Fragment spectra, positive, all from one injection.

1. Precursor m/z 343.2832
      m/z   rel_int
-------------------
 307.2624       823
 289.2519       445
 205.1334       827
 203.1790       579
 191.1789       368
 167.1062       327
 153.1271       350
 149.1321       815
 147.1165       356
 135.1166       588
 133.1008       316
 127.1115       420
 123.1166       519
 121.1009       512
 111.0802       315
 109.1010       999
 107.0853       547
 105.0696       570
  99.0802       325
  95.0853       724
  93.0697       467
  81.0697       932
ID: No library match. Formula: undetermined. Neutral losses: 2 H2O to 307.2624, 3 H2O to 289.2519. Low-mass fragments fit 153.1271 C10H17O+, 135.1166 C10H15+, 133.1008 C10H13+, 127.1115 C8H15O+, 123.1166 C9H15+, 121.1009 C9H13+, 111.0802 C7H11O+, 109.1010 C8H13+, 107.0853 C8H11+, 105.0696 C8H9+, 99.0802 C6H11O+, 95.0853 C7H11+, 93.0697 C7H9+, 81.0697 C6H9+. Retention time: 4.8 min.

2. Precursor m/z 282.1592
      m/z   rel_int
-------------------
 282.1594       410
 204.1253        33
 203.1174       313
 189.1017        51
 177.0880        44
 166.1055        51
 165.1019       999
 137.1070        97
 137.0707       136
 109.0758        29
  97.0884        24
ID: Likely formula C17H19N3O ([M+H]+, ion C17H20N3O+). Confidence 0.79. Retention time: 4.8 min.
Fragment ions: 282.1594 C17H20N3O+ (precursor) | 203.1174 C12H15N2O+ (loss of C5H5N) | 189.1017 C11H13N2O+ (loss of C6H7N) | 165.1019 C9H13N2O+ (loss of C8H7N) | 137.1070 C8H13N2+ (loss of C9H7NO) | 137.0707 C7H9N2O+ (loss of C10H11N)

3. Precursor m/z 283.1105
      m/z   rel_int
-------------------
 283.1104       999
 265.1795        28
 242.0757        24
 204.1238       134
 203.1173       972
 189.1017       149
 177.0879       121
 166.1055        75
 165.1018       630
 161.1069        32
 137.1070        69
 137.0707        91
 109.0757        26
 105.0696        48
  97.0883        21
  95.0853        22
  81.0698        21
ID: Tentative composition C13H19N2O3S+. Confidence 0.61. Retention time: 4.8 min.
Fragment ions: 283.1104 C13H19N2O3S+ (precursor) | 203.1173 C12H15N2O+ (loss of CH4O2S) | 189.1017 C11H13N2O+ (loss of C2H6O2S) | 165.1018 C9H13N2O+ (loss of C4H6O2S) | 137.1070 C8H13N2+ (loss of C5H6O3S) | 137.0707 C7H9N2O+ (loss of C6H10O2S) | 105.0696 C8H9+ (loss of C5H10N2O3S)

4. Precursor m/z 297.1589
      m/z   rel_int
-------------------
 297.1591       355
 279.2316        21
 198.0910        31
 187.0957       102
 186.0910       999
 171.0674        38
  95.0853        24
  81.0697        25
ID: Likely formula C18H20N2O2 ([M+H]+, ion C18H21N2O2+). Confidence 0.84. Retention time: 4.9 min.
Fragment ions: 297.1591 C18H21N2O2+ (precursor) | 186.0910 C12H12NO+ (loss of C6H9NO)

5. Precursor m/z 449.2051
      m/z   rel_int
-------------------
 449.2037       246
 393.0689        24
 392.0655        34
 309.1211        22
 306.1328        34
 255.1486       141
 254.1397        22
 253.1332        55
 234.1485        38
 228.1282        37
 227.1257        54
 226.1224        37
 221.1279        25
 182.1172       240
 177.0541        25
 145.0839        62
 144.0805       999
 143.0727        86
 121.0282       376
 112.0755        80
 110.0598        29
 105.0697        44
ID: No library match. Formula candidates: C18H33N4O7S+ 0.41. Low-mass fragments fit 144.0805 C10H10N+, 112.0755 C6H10NO+. Retention time: 4.9 min.

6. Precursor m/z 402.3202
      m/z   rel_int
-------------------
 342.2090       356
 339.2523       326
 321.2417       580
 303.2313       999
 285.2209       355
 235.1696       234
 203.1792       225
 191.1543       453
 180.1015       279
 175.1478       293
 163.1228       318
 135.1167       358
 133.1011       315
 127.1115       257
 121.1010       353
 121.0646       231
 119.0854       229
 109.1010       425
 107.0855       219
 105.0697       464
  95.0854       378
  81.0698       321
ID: Tentative composition C22H44NO5+. Confidence 0.78. Retention time: 4.9 min.
Fragment ions: 339.2523 C20H35O4+ (loss of C2H9NO) | 321.2417 C20H33O3+ (loss of C2H11NO2) | 303.2313 C20H31O2+ (loss of C2H13NO3) | 285.2209 C20H29O+ (loss of C2H15NO4) | 203.1792 C15H23+ (loss of C7H21NO5) | 180.1015 C10H14NO2+ | 175.1478 C13H19+ | 135.1167 C10H15+ | 133.1011 C10H13+ | 127.1115 C8H15O+ | 121.1010 C9H13+ | 121.0646 C8H9O+ | 119.0854 C9H11+ | 109.1010 C8H13+ | 107.0855 C8H11+ | 105.0697 C8H9+ | 95.0854 C7H11+ | 81.0698 C6H9+

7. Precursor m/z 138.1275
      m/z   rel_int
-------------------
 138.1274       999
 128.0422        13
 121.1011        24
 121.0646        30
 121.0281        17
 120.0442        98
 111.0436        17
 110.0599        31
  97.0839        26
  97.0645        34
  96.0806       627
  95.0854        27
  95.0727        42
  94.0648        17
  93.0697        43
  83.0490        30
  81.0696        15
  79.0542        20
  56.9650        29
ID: Likely formula C9H15N ([M+H]+, ion C9H16N+). Confidence 0.82. Retention time: 4.9 min.
Ranked candidates for C9H15N [M+H]+: Triallylamine, C=CCN(CC=C)CC=C, p=16% | 4-propan-2-ylcyclohexa-1,3-dien-1-amine, CC(C)C1=CC=C(N)CC1, p=8% | not listed, p=76%
Fragment ions: 138.1274 C9H16N+ (precursor) | 96.0806 C6H10N+ (loss of C3H6) | 95.0854 C7H11+ (loss of C2H5N) | 93.0697 C7H9+ (loss of C2H7N)

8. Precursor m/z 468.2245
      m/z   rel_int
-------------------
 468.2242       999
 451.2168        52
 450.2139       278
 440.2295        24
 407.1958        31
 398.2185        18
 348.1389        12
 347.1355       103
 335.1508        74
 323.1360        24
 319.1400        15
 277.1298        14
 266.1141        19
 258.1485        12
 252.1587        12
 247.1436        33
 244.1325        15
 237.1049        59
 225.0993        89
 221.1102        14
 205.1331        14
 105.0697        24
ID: Likely formula C27H31N3O3 ([M+Na]+, ion C27H31N3NaO3+). Another ion of the same compound would help confirm this. Confidence 0.82. Retention time: 4.9 min.
Fragment ions: 468.2242 C27H31N3NaO3+ (precursor) | 450.2139 C27H29N3NaO2+ (loss of H2O) | 440.2295 C26H31N3NaO2+ (loss of CO) | 407.1958 C25H26N3NaO+• | 398.2185 C24H29N3NaO+ (loss of C3H2O2) | 347.1355 C19H20N2NaO3+ (loss of C8H11N) | 335.1508 C22H20N2Na+ (loss of C5H11NO3) | 323.1360 C17H20N2NaO3+ (loss of C10H11N) | 319.1400 C18H20N2NaO2+ (loss of C9H11NO) | 277.1298 C16H18N2NaO+ (loss of C11H13NO2) | 266.1141 C15H17NNaO2+ | 258.1485 C16H20NO2+ | 252.1587 C14H22NO3+ | 247.1436 C14H19N2O2+ | 244.1325 C15H18NO2+ | 225.0993 C12H14N2NaO+ | 205.1331 C12H17N2O+ | 105.0697 C8H9+

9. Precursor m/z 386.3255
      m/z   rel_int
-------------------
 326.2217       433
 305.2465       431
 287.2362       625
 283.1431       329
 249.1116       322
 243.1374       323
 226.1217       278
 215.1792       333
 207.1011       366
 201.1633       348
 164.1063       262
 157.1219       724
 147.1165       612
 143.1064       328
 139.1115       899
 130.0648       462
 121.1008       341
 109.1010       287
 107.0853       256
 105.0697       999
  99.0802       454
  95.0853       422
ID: Tentative composition C22H44NO4+. Confidence 0.81. Retention time: 5.0 min.
Fragment ions: 305.2465 C20H33O2+ (loss of C2H11NO2) | 287.2362 C20H31O+ (loss of C2H13NO3) | 201.1633 C15H21+ (loss of C7H23NO4) | 164.1063 C10H14NO+ | 157.1219 C9H17O2+ | 147.1165 C11H15+ | 143.1064 C8H15O2+ | 139.1115 C9H15O+ | 121.1008 C9H13+ | 109.1010 C8H13+ | 107.0853 C8H11+ | 105.0697 C8H9+ | 99.0802 C6H11O+ | 95.0853 C7H11+

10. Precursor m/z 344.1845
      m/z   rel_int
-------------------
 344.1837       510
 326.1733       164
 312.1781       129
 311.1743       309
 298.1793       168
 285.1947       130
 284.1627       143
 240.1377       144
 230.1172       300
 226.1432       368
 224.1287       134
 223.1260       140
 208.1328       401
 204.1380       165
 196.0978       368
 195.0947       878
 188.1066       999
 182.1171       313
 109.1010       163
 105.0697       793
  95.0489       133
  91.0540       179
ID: Tentative composition C20H26NO4+. Confidence 0.83. Retention time: 5.0 min.
Fragment ions: 344.1837 C20H26NO4+ (precursor) | 326.1733 C20H24NO3+ (loss of H2O) | 298.1793 C19H24NO2+ (loss of CH2O2) | 240.1377 C16H18NO+ (loss of C4H8O3) | 230.1172 C14H16NO2+ (loss of C6H10O2) | 226.1432 C12H20NO3+ (loss of C8H6O) | 208.1328 C12H18NO2+ (loss of C8H8O2) | 204.1380 C13H18NO+ (loss of C7H8O3) | 188.1066 C12H14NO+ (loss of C8H12O3) | 182.1171 C10H16NO2+ (loss of C10H10O2) | 109.1010 C8H13+ | 105.0697 C8H9+ | 95.0489 C6H7O+ | 91.0540 C7H7+

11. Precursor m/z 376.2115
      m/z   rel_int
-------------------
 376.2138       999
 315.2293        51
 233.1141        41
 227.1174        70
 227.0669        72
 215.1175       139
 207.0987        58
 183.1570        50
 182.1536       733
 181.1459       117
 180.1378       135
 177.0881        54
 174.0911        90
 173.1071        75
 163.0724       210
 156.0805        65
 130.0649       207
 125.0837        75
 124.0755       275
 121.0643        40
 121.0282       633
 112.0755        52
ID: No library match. Formula: undetermined. Low-mass fragments fit 173.1071 C11H13N2+, 156.0805 C11H10N+, 130.0649 C9H8N+, 124.0755 C7H10NO+, 121.0643 C8H9O+, 112.0755 C6H10NO+. Retention time: 5.0 min.

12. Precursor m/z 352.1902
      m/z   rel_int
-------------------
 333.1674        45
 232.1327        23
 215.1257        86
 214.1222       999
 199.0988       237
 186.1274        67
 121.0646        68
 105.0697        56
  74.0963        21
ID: Tentative composition C22H26NO3+. Confidence 0.51. Retention time: 5.0 min.
Fragment ions: 214.1222 C14H16NO+ (loss of C8H10O2) | 199.0988 C13H13NO+• | 186.1274 C13H16N+ (loss of C9H10O3) | 121.0646 C8H9O+ | 105.0697 C8H9+

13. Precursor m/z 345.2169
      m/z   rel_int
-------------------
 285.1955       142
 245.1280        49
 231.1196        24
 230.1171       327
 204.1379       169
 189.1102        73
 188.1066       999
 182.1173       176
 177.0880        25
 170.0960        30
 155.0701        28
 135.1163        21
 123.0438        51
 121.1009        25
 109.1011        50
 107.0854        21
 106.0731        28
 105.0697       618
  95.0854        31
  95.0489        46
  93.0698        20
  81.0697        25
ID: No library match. Formula candidates: C20H29N2O3+ 0.46. Neutral losses: C2H4O2 to 285.1955. Low-mass fragments fit 123.0438 C7H7O2+, 109.1011 C8H13+, 105.0697 C8H9+. Retention time: 5.0 min.

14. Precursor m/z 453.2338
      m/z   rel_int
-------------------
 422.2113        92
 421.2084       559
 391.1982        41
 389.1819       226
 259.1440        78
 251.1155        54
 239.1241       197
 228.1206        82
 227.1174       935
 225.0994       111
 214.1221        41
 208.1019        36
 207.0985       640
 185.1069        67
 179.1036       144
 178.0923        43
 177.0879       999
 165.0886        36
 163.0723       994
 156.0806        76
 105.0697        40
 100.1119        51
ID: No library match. Formula: undetermined. Neutral losses: CH4O to 421.2084. Low-mass fragments fit 156.0806 C11H10N+, 100.1119 C6H14N+. Retention time: 5.0 min.

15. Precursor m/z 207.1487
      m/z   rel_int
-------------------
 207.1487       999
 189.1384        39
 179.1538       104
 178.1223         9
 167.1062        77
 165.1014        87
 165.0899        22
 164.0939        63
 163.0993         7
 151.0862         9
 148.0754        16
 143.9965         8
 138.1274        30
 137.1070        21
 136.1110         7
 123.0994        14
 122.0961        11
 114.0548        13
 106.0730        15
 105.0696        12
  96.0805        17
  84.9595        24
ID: Likely formula C12H18N2O ([M+H]+, ion C12H19N2O+). Confidence 0.77. Retention time: 5.0 min.
Ranked candidates for C12H18N2O [M+H]+: 6-[(E)-but-2-en-2-yl]-3-(2-methylpropyl)-1H-pyrazin-2-one, CC=C(C)c1cnc(CC(C)C)c(=O)[nH]1, p=17% | not listed, p=83%
Fragment ions: 207.1487 C12H19N2O+ (precursor) | 189.1384 C12H17N2+ (loss of H2O) | 179.1538 C11H19N2+ (loss of CO) | 178.1223 C11H16NO+ (loss of CH3N) | 165.1014 C9H13N2O+ (loss of C3H6) | 164.0939 C9H12N2O+• | 151.0862 C8H11N2O+ (loss of C4H8) | 148.0754 C9H10NO+ (loss of C3H9N) | 138.1274 C9H16N+ (loss of C3H3NO) | 137.1070 C8H13N2+ (loss of C4H6O) | 136.1110 C9H14N+ (loss of C3H5NO) | 122.0961 C8H12N+ (loss of C4H7NO) | 105.0696 C8H9+ (loss of C4H10N2O) | 96.0805 C6H10N+ (loss of C6H9NO)

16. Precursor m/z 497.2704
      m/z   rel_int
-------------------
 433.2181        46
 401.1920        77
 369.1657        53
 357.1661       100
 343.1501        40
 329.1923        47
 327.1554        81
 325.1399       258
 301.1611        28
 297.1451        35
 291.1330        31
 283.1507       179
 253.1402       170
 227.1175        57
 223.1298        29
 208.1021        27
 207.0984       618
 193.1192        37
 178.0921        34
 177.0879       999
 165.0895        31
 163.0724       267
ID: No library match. Formula: undetermined. Retention time: 5.0 min.

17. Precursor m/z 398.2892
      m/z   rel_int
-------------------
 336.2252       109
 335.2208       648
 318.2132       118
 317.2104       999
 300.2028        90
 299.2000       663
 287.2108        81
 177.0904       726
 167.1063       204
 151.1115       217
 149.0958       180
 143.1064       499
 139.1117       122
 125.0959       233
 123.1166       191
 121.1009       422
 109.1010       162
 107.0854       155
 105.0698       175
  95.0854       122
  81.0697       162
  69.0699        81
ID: Tentative composition C22H40NO5+. Confidence 0.83. Retention time: 5.0 min.
Fragment ions: 335.2208 C20H31O4+ (loss of C2H9NO) | 317.2104 C20H29O3+ (loss of C2H11NO2) | 299.2000 C20H27O2+ (loss of C2H13NO3) | 177.0904 C11H13O2+ | 167.1063 C10H15O2+ | 151.1115 C10H15O+ | 149.0958 C10H13O+ | 143.1064 C8H15O2+ | 139.1117 C9H15O+ | 125.0959 C8H13O+ | 123.1166 C9H15+ | 121.1009 C9H13+ | 109.1010 C8H13+ | 107.0854 C8H11+ | 105.0698 C8H9+ | 95.0854 C7H11+ | 81.0697 C6H9+ | 69.0699 C5H9+

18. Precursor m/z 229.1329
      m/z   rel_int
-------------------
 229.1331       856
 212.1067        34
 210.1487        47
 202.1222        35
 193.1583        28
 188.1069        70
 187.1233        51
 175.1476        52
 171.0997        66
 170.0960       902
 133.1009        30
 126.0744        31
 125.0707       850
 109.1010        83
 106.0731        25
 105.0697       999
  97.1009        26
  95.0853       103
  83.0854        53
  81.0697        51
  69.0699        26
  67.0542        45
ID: Tentative composition C14H17N2O+. This spectrum alone may not be enough to confirm it. Confidence 0.84. Retention time: 5.0 min.
Fragment ions: 229.1331 C14H17N2O+ (precursor) | 188.1069 C12H14NO+ (loss of C2H3N) | 187.1233 C12H15N2+ (loss of C2H2O) | 170.0960 C12H12N+ (loss of C2H5NO) | 125.0707 C6H9N2O+ (loss of C8H8) | 109.1010 C8H13+ (loss of C6H4N2O) | 105.0697 C8H9+ (loss of C6H8N2O) | 95.0853 C7H11+ (loss of C7H6N2O) | 83.0854 C6H11+ (loss of C8H6N2O) | 81.0697 C6H9+ (loss of C8H8N2O) | 67.0542 C5H7+ (loss of C9H10N2O)

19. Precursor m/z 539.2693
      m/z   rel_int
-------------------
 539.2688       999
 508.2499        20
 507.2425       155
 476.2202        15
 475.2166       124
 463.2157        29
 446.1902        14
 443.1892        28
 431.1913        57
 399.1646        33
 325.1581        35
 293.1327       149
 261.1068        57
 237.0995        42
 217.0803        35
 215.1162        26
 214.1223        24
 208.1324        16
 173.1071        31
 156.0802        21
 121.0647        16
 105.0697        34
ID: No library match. Formula: undetermined. Neutral losses: CH4O to 507.2425. Low-mass fragments fit 173.1071 C11H13N2+, 156.0802 C11H10N+, 121.0647 C8H9O+, 105.0697 C8H9+. Retention time: 5.0 min.

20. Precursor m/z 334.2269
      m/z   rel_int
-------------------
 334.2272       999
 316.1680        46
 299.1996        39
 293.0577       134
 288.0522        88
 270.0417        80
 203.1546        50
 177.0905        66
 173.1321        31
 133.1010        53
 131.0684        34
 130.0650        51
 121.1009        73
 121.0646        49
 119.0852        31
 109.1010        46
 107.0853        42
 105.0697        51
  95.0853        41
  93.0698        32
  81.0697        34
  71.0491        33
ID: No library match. Formula: undetermined. Low-mass fragments fit 173.1321 C13H17+, 133.1010 C10H13+, 130.0650 C9H8N+, 121.1009 C9H13+, 121.0646 C8H9O+, 119.0852 C9H11+, 109.1010 C8H13+, 107.0853 C8H11+, 105.0697 C8H9+, 95.0853 C7H11+, 93.0698 C7H9+, 81.0697 C6H9+, 71.0491 C4H7O+. Retention time: 5.1 min.

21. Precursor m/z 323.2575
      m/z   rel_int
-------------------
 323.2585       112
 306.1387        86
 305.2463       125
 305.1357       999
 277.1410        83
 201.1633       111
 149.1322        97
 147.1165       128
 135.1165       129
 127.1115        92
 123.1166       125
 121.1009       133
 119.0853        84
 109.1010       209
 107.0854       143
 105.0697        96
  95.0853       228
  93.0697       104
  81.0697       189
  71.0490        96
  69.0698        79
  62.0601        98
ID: The ion is C20H35O3+. Confidence 1.00. Retention time: 5.1 min.
Fragment ions: 323.2585 C20H35O3+ (precursor) | 305.2463 C20H33O2+ (loss of H2O) | 149.1322 C11H17+ (loss of C9H18O3) | 147.1165 C11H15+ (loss of C9H20O3) | 135.1165 C10H15+ (loss of C10H20O3) | 127.1115 C8H15O+ (loss of C12H20O2) | 123.1166 C9H15+ | 121.1009 C9H13+ | 119.0853 C9H11+ | 109.1010 C8H13+ | 107.0854 C8H11+ | 105.0697 C8H9+ | 95.0853 C7H11+ | 93.0697 C7H9+ | 81.0697 C6H9+ | 71.0490 C4H7O+ | 69.0698 C5H9+

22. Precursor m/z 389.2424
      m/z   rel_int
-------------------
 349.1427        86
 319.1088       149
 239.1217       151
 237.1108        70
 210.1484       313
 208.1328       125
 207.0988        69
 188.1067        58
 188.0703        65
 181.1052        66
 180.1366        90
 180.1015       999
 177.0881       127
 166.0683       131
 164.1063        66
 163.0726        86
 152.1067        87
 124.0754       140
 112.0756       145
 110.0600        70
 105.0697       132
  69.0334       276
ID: Tentative composition C22H33N2O4+. Confidence 0.61. Retention time: 5.1 min.
Fragment ions: 237.1108 C13H17O4+ (loss of C9H16N2) | 210.1484 C12H20NO2+ (loss of C10H13NO2) | 208.1328 C12H18NO2+ (loss of C10H15NO2) | 188.1067 C12H14NO+ | 188.0703 C11H10NO2+ | 180.1015 C10H14NO2+ | 164.1063 C10H14NO+ | 152.1067 C9H14NO+ | 124.0754 C7H10NO+ | 112.0756 C6H10NO+ | 110.0600 C6H8NO+ | 105.0697 C8H9+ | 69.0334 C4H5O+

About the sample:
Species: Alternaria
Acquired on: Q Exactive
Sample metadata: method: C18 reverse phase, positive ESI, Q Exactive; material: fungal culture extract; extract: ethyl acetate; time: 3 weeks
Study: Chemical and Genetic Fungal Diversity
Keywords: LCMS, ALTERNARIA
